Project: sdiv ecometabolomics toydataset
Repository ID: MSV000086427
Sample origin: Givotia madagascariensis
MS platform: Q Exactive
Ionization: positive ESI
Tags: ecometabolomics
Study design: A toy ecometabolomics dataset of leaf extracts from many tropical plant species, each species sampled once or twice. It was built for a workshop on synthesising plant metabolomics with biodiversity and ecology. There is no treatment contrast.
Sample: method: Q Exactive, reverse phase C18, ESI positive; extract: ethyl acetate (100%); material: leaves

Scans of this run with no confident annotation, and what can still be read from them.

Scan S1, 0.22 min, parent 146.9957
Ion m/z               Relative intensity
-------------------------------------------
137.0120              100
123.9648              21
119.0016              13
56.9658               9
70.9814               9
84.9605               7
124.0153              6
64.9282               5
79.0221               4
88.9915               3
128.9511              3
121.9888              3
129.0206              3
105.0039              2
Best ion formula, uncertain: C5H4KN2O+. Possibly formed in the source. Some main peaks are unassigned, so the spectrum may be mixed.

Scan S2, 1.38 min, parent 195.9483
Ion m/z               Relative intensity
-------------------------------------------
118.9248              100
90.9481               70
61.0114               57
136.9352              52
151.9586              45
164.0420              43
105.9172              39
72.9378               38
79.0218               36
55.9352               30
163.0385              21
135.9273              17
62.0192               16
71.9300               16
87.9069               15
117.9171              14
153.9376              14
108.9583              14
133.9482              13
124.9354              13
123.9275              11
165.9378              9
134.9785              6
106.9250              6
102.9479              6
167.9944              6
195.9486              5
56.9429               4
Reads as inorganic or metal-containing ion. (p = 0.80)

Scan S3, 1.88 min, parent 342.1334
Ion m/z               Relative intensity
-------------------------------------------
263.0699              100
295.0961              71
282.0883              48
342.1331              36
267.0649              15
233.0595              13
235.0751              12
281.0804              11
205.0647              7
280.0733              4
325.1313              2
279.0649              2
Candidate ion formulas, none certain: C12H25NO8P+ (100% of fragment height).

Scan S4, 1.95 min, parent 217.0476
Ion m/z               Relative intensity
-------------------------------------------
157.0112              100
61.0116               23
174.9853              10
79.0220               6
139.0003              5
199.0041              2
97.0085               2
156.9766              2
Candidate ion formulas, none certain: C10H8F3O2+ (52% of fragment height).

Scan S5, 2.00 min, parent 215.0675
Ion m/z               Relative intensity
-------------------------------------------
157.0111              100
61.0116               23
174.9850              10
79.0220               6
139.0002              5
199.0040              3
Best ion formula, uncertain: C11H12NaO3+. This ion alone may not settle the call. Some main peaks are unassigned, so the spectrum may be mixed.

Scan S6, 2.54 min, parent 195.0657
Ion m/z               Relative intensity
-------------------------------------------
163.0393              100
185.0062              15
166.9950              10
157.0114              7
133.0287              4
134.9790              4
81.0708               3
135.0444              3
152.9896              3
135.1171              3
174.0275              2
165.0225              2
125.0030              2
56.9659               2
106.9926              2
Likely Dimethyl phthalate, COC(=O)c1ccccc1C(=O)OC (C10H10O4, [M+H]+). Class: Benzene and substituted derivatives. (p = 0.72).
Fragment ions: m/z 133.0287 C8H5O2+ (loss of C2H6O2) | m/z 163.0393 C9H7O3+ (loss of CH4O)
Possible structures for C10H10O4 [M+H]+ (probability): Dimethyl phthalate, COC(=O)c1ccccc1C(=O)OC (0.72) | not listed (0.28)

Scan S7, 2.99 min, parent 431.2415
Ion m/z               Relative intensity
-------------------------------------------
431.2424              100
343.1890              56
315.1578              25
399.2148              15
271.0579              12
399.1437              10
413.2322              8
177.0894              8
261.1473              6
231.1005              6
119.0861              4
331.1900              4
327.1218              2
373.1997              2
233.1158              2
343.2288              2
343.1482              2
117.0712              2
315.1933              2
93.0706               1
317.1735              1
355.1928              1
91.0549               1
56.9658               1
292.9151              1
Best ion formula, uncertain: C23H36NaO6+. (p = 0.54).
Fragment ions: m/z 119.0861 C9H11+ | m/z 177.0894 C9H14NaO2+ | m/z 231.1005 C12H16NaO3+ | m/z 261.1473 C14H22NaO3+ | m/z 315.1578 C17H24NaO4+ | m/z 343.1890 C19H28NaO4+ (loss of C4H8O2) | m/z 373.1997 C20H30NaO5+ (loss of C3H6O) | m/z 399.2148 C22H32NaO5+ (loss of CH4O) | m/z 413.2322 C23H34NaO5+ (loss of H2O) | m/z 431.2424 C23H36NaO6+ precursor

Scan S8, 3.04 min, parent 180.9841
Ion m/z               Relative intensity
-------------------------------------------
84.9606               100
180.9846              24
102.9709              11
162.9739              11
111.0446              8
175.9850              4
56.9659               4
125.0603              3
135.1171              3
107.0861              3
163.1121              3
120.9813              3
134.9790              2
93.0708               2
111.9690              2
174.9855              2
Reads as inorganic or metal-containing ion. (p = 0.80)

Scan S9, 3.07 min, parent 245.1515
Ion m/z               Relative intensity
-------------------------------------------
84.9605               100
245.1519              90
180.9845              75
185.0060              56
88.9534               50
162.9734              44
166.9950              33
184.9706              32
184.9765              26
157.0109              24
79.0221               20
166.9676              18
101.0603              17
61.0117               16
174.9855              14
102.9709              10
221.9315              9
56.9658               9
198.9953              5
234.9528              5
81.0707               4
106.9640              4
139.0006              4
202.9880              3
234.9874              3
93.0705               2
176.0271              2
Best ion formula, uncertain: C14H22NaO2+. This ion alone may not settle the call. Some main peaks are unassigned, so the spectrum may be mixed.

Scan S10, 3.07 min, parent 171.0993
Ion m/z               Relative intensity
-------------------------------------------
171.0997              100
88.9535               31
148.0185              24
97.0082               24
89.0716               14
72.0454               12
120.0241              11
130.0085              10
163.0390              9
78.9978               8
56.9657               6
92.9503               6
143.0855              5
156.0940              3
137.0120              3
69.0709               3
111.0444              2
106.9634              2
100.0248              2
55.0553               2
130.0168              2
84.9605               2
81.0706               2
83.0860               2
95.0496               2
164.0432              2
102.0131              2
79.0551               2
No confident match or formula.

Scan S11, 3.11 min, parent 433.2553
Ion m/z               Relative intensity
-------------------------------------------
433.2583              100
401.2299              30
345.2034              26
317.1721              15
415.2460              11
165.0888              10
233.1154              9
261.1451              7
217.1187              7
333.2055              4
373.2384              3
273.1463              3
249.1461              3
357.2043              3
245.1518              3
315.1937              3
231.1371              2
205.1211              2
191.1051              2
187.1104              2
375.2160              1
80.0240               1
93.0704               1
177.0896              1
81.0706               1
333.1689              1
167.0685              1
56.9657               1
Best ion formula, uncertain: C23H38NaO6+. (p = 0.88).
Fragment ions: m/z 93.0704 C7H9+ | m/z 165.0888 C8H14NaO2+ | m/z 187.1104 C11H16NaO+ | m/z 191.1051 C10H16NaO2+ | m/z 205.1211 C11H18NaO2+ | m/z 231.1371 C13H20NaO2+ | m/z 233.1154 C12H18NaO3+ | m/z 245.1518 C14H22NaO2+ | m/z 249.1461 C13H22NaO3+ | m/z 273.1463 C15H22NaO3+ | m/z 315.1937 C18H28NaO3+ | m/z 317.1721 C17H26NaO4+ | m/z 333.2055 C18H30NaO4+ | m/z 345.2034 C19H30NaO4+ (loss of C4H8O2) | m/z 357.2043 C20H30NaO4+ (loss of C3H8O2) | m/z 375.2160 C20H32NaO5+ (loss of C3H6O) | m/z 401.2299 C22H34NaO5+ (loss of CH4O) | m/z 415.2460 C23H36NaO5+ (loss of H2O) | m/z 433.2583 C23H38NaO6+ precursor

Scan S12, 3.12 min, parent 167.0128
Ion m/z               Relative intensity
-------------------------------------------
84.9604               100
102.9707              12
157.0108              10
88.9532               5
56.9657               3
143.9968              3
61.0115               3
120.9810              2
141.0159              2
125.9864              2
Likely calcium adduct ion: CaC5H7N2O2+. (p = 0.89)

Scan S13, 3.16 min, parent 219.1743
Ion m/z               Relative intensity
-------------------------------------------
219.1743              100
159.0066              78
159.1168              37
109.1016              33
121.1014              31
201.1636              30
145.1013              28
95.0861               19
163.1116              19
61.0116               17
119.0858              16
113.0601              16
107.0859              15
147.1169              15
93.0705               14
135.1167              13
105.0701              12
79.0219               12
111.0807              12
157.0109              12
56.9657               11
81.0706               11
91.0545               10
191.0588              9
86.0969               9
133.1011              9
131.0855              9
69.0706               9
Losses from the precursor: H2O to 201.1636, C4H8 to 163.1116.

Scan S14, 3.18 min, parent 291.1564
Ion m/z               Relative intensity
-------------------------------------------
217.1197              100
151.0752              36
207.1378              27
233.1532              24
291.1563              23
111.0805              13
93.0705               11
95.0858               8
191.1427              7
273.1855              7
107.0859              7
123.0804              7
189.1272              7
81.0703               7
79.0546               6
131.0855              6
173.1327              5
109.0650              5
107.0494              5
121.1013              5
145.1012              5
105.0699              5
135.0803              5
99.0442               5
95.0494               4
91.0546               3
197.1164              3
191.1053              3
Ion C15H24NaO4+, likely [M+Na]+ of C15H24O4; structure open. (p = 0.88).
Fragment ions: m/z 79.0546 C6H7+ | m/z 81.0703 C6H9+ | m/z 93.0705 C7H9+ | m/z 95.0494 C6H7O+ | m/z 95.0858 C7H11+ | m/z 99.0442 C5H7O2+ | m/z 105.0699 C8H9+ | m/z 107.0494 C7H7O+ | m/z 107.0859 C8H11+ | m/z 109.0650 C7H9O+ | m/z 111.0805 C7H11O+ | m/z 121.1013 C9H13+ | m/z 123.0804 C8H11O+ | m/z 131.0855 C10H11+ | m/z 135.0803 C9H11O+ | m/z 145.1012 C11H13+ | m/z 151.0752 C9H11O2+ | m/z 173.1327 C13H17+ | m/z 191.1427 C11H20NaO+ | m/z 217.1197 C12H18NaO2+ (loss of C3H6O2) | m/z 233.1532 C13H22NaO2+ (loss of C2H2O2) | m/z 291.1563 C15H24NaO4+ precursor

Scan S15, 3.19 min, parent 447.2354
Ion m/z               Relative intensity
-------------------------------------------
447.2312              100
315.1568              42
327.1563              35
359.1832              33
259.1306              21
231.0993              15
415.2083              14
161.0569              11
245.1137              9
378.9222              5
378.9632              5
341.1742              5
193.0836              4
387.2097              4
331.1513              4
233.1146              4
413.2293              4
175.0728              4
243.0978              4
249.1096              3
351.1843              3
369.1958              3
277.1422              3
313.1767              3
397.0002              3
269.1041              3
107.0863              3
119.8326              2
Candidate ion formulas, none certain: C20H35N2O9+ (89% of fragment height).

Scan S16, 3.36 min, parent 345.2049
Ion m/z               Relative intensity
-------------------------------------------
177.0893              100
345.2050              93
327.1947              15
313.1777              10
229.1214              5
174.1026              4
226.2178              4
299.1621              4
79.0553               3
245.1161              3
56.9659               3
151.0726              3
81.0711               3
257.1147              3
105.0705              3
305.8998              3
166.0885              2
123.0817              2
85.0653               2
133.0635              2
Losses from the precursor: H2O to 327.1947.

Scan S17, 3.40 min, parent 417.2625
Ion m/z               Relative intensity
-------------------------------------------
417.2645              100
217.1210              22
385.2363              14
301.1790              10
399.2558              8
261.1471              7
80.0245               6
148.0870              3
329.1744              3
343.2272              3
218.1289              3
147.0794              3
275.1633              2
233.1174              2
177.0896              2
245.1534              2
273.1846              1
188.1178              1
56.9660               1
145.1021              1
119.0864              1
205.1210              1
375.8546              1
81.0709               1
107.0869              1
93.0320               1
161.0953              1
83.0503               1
Ion C23H38NaO5+, likely [M+Na]+ of C23H38O5; structure open. (p = 0.81).
Fragment ions: m/z 81.0709 C6H9+ | m/z 83.0503 C5H7O+ | m/z 93.0320 C4H6NaO+ | m/z 107.0869 C8H11+ | m/z 119.0864 C9H11+ | m/z 145.1021 C11H13+ | m/z 147.0794 C8H12NaO+ | m/z 161.0953 C9H14NaO+ | m/z 177.0896 C9H14NaO2+ | m/z 205.1210 C11H18NaO2+ | m/z 217.1210 C12H18NaO2+ | m/z 261.1471 C14H22NaO3+ | m/z 273.1846 C16H26NaO2+ | m/z 275.1633 C15H24NaO3+ | m/z 301.1790 C17H26NaO3+ | m/z 329.1744 C18H26NaO4+ (loss of C5H12O) | m/z 385.2363 C22H34NaO4+ (loss of CH4O) | m/z 417.2645 C23H38NaO5+ precursor
Possible structures for C23H38O5 [M+Na]+ (probability): Gemeprost, CCCCC(C)(C)C(O)C=CC1C(O)CC(=O)C1CCCCC=CC(=O)OC (0.23) | CCC=C(C)C=C(C)C(O)C(C)C12OC3C(C)C(CC)(OC(O)(C3C)C1C)O2 (0.10) | not listed (0.67)

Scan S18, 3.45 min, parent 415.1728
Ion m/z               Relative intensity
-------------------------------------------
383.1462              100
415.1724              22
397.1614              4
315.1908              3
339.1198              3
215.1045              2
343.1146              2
Candidate ion formulas, none certain: C19H31N2O4S2+ (100% of fragment height); C18H27N2O9+ (92% of fragment height).

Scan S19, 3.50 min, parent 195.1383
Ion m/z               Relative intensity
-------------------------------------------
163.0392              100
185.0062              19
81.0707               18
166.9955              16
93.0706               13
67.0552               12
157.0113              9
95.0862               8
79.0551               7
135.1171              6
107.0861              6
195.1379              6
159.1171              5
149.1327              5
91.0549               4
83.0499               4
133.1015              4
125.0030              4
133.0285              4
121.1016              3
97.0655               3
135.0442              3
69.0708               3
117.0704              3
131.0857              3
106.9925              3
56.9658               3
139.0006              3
The ion is C12H19O2+. This ion alone may not settle the call. Some main peaks are unassigned, so the spectrum may be mixed.
